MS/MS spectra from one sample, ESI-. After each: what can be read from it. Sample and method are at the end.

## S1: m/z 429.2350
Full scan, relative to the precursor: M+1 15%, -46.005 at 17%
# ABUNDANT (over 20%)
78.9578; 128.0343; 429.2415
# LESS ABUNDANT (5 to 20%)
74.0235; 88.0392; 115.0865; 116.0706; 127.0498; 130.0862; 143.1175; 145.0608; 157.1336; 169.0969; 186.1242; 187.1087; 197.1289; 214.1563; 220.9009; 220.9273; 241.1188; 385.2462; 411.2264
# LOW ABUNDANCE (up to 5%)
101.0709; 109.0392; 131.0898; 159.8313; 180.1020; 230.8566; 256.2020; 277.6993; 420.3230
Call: Unassigned. It comes off at 5.5 min. CE 40.

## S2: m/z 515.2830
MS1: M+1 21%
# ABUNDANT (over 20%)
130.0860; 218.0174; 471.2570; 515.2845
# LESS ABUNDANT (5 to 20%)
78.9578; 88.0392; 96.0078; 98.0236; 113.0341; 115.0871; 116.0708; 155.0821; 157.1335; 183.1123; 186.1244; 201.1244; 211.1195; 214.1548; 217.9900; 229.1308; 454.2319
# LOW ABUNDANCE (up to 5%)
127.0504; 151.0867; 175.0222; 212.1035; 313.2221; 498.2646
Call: Unknown. It comes off at 5.5 min. CE 40.

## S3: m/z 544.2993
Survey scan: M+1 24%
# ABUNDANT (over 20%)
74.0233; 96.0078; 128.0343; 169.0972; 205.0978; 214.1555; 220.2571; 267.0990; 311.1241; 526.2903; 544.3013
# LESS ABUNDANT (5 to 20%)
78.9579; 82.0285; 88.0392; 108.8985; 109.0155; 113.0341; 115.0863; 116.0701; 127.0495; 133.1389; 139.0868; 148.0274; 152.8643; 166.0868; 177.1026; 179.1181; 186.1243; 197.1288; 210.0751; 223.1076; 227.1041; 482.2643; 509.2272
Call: Ranked ion formulas (unconfirmed): C29H42N3O7- 0.17. It comes off at 5.5 min. CE 40.

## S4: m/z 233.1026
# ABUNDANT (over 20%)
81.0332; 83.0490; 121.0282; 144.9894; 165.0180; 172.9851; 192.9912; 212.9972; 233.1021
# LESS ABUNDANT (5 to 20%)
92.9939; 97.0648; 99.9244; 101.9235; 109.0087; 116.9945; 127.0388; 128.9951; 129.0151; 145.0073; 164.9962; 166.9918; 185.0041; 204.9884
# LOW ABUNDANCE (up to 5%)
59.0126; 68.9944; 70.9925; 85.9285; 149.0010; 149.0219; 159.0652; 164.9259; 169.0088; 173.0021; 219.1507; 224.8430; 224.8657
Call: Best ion formula, uncertain: C10H17O6-. The spectrum may be mixed. It comes off at 5.5 min. CE 40.

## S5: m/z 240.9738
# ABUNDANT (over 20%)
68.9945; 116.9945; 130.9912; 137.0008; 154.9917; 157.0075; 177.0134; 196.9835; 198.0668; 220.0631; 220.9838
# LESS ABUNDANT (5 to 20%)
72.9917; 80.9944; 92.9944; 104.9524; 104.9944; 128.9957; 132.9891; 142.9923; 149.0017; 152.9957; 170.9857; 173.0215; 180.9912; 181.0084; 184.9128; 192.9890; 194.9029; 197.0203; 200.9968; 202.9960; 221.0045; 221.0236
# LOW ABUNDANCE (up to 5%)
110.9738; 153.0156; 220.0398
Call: Best ion formula, uncertain: C5F7O3-. The spectrum may be mixed. It comes off at 5.5 min. CE 40.

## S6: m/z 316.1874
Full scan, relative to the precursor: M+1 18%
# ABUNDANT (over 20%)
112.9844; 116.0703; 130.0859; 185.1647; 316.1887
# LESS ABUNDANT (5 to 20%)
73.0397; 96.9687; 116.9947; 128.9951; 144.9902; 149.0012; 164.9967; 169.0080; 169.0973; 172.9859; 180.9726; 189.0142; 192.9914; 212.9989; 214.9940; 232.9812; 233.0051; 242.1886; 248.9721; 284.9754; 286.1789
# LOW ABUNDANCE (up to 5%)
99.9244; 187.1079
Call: Likely formula C14H27N3O5 ([M-H]-, ion C14H26N3O5-). It comes off at 5.5 min. CE 40.

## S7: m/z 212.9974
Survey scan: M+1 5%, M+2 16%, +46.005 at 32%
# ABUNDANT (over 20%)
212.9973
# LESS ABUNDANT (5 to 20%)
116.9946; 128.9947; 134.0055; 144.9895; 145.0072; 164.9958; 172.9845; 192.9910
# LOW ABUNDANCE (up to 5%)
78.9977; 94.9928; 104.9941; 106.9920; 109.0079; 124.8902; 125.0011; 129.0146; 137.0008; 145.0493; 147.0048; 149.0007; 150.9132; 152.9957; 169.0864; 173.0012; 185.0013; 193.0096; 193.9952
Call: Likely formula C7H3F5O2 ([M-H]-, ion C7H2F5O2-). It comes off at 5.5 min. CE 40.
Assigned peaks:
- 104.9941 = C4F3- (loss of C3H2F2O2)
- 116.9946 = C5F3- (loss of C2H2F2O2)
- 125.0011 = C4HF4- (loss of C3HFO2)
- 137.0008 = C5HF4- (loss of C2HFO2)
- 147.0048 = C6H2F3O- (loss of CF2O)
- 149.0007 = C6HF4- (loss of CHFO2)
- 152.9957 = C5HF4O- (loss of C2HFO)
- 164.9958 = C6HF4O- (loss of CHFO)
- 185.0013 = C6H2F5O- (loss of CO)
- 192.9910 = C7HF4O2- (loss of HF)
- 212.9973 = C7H2F5O2- precursor

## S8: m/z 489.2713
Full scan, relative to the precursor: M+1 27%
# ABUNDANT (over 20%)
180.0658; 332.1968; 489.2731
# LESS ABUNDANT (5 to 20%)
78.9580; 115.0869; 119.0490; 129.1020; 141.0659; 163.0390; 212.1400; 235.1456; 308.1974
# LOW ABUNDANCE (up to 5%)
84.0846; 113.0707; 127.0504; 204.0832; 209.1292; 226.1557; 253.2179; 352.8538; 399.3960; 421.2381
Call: Likely formula C25H38N4O6 ([M-H]-, ion C25H37N4O6-). It comes off at 5.5 min. CE 40.
Assigned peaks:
- 113.0707 = C5H9N2O-
- 115.0869 = C5H11N2O-
- 119.0490 = C8H7O-
- 127.0504 = C5H7N2O2-
- 129.1020 = C6H13N2O-
- 141.0659 = C6H9N2O2-
- 163.0390 = C9H7O3-
- 180.0658 = C9H10NO3-
- 209.1292 = C11H17N2O2-
- 212.1400 = C10H18N3O2-
- 226.1557 = C11H20N3O2-
- 235.1456 = C13H19N2O2-
- 253.2179 = C16H29O2-
- 308.1974 = C16H26N3O3- (loss of C9H11NO3)
- 332.1968 = C18H26N3O3- (loss of C7H11NO3)
- 489.2731 = C25H37N4O6- precursor

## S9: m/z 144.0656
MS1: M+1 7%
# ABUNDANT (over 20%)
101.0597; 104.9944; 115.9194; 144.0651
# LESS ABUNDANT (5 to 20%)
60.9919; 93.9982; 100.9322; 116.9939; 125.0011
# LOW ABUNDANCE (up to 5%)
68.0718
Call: Best ion formula, uncertain: C6H10NO3-. The call may need more than this one scan. Much of the strong signal is not assigned to this ion. It comes off at 5.5 min. CE 40.

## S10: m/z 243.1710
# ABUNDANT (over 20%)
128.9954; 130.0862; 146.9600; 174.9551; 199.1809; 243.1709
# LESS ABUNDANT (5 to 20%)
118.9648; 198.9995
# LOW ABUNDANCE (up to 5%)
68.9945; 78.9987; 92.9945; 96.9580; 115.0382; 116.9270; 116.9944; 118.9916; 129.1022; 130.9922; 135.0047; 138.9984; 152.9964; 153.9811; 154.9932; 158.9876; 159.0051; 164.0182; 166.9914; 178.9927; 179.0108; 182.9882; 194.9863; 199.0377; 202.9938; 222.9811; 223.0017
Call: Likely formula C12H24N2O3 ([M-H]-, ion C12H23N2O3-). The spectrum may be mixed. It comes off at 5.5 min. CE 40.

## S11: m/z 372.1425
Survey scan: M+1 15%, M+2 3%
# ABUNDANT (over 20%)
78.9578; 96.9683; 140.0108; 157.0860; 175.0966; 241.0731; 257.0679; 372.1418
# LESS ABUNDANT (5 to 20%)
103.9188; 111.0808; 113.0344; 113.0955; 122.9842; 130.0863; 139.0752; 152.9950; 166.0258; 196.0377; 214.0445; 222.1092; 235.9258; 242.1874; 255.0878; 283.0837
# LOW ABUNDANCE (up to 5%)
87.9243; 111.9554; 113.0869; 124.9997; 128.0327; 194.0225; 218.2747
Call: Best ion formula, uncertain: C13H27NO9P-. Another ion of the same compound would help confirm this. It comes off at 5.5 min. CE 40.
Assigned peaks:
- 78.9578 = O3P-
- 96.9683 = H2O4P-
- 111.0808 = C7H11O-
- 113.0955 = C7H13O-
- 122.9842 = C2H4O4P-
- 124.9997 = C2H6O4P-
- 130.0863 = C6H12NO2-
- 139.0752 = C8H11O2-
- 140.0108 = C2H7NO4P-
- 152.9950 = C3H6O5P-
- 157.0860 = C8H13O3-
- 166.0258 = C4H9NO4P-
- 175.0966 = C8H15O4- (loss of C5H12NO5P)
- 196.0377 = C5H11NO5P- (loss of C8H16O4)
- 255.0878 = C12H15O6- (loss of CH12NO3P)
- 372.1418 = C13H27NO9P- precursor

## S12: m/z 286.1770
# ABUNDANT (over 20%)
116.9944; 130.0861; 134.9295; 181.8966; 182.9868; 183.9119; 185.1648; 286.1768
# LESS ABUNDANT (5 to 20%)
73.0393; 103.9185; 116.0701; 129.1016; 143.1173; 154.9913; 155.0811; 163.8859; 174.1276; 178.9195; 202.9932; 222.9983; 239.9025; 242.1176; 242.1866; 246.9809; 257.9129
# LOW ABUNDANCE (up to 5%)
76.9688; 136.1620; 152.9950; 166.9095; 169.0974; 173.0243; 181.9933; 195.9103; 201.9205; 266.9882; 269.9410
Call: Likely formula C13H25N3O4 ([M-H]-, ion C13H24N3O4-). The spectrum may be mixed. It comes off at 5.5 min. CE 40.

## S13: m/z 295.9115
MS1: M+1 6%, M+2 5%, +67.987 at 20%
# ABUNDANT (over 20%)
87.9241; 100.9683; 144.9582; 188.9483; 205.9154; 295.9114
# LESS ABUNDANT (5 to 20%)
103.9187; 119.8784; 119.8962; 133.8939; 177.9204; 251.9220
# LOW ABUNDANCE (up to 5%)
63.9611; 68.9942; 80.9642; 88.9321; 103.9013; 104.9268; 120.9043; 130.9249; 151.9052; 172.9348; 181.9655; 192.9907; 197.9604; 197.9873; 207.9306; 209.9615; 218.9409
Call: Reads as inorganic or metal-containing ion. It comes off at 5.5 min. CE 40.

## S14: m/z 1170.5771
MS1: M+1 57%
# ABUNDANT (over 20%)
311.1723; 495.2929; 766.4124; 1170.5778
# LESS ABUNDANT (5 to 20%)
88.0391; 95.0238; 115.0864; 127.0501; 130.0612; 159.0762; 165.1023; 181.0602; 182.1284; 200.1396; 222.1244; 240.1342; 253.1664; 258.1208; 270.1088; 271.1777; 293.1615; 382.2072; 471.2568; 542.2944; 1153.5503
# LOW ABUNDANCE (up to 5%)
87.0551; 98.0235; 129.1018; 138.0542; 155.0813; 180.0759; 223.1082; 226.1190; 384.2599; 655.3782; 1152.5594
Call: Precursor loses NH3 to 1153.5503, H2O to 1152.5594. It comes off at 5.5 min. CE 40.

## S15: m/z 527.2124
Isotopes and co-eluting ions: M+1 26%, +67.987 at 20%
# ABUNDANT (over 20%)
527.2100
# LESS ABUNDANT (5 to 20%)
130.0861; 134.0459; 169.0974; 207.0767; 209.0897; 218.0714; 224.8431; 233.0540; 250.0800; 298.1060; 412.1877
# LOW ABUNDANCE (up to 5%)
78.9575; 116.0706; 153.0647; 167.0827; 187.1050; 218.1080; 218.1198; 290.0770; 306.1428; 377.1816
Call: Likely formula C26H32N4O8 ([M-H]-, ion C26H31N4O8-). This scan alone may not settle the call. It comes off at 5.5 min. CE 40.
Assigned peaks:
- 116.0706 = C5H10NO2-
- 130.0861 = C6H12NO2-
- 134.0459 = C4H8NO4-
- 167.0827 = C8H11N2O2-
- 169.0974 = C8H13N2O2-
- 207.0767 = C10H11N2O3-
- 218.0714 = C14H8N3-
- 218.1080 = C17H14-•
- 233.0540 = C8H11NO7-•
- 290.0770 = C13H12N3O5-
- 298.1060 = C17H16NO4-
- 306.1428 = C15H20N3O4-
- 377.1816 = C18H25N4O5- (loss of C8H6O3)
- 412.1877 = C22H26N3O5- (loss of C4H5NO3)
- 527.2100 = C26H31N4O8- precursor
Chance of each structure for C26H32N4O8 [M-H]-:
- NC(Cc1ccccc1)C(=O)NC(CCC(=O)O)C(=O)NC(CO)C(=O)NC(Cc1ccccc1)C(=O)O (in silico) 16%
- something else 84%

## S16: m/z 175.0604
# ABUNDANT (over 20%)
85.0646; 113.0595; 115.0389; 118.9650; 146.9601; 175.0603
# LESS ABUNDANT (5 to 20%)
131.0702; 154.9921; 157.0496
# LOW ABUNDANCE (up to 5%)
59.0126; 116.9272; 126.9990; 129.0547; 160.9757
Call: Ion formula C7H11O5-; adduct and structure open. The spectrum may be mixed. It comes off at 5.5 min. CE 40.
Assigned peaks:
- 85.0646 = C5H9O- (loss of C2H2O4)
- 113.0595 = C6H9O2- (loss of CH2O3)
- 115.0389 = C5H7O3- (loss of C2H4O2)
- 131.0702 = C6H11O3- (loss of CO2)
- 157.0496 = C7H9O4- (loss of H2O)
- 175.0603 = C7H11O5- precursor

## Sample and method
Sample origin: Edwardsiella tarda
Mass spectrometer: Agilent 6470A
Strain: ATCC 15947
Treatment: control (no arginine)
Material: Bacterial cells
Medium: M9 minimal medium
Time: 5 h
Run details: chromatography: Normal phase; Agilent ZORBAX Eclipse Plus C18 (100 x 2.1 mm, 3.5 µm)
Data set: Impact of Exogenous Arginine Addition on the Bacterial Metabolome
